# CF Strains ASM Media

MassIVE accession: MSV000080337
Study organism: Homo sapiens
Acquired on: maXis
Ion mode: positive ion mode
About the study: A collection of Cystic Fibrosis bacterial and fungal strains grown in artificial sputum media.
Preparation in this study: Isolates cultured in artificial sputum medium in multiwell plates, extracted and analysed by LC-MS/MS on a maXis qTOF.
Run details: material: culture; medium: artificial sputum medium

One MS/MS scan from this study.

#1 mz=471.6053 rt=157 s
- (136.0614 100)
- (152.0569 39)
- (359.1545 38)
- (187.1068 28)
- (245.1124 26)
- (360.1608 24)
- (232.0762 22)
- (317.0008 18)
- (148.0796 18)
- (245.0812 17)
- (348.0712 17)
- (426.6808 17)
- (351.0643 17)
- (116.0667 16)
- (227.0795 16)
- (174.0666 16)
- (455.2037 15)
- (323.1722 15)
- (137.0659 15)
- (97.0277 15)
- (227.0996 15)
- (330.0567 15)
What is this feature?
Unknown.
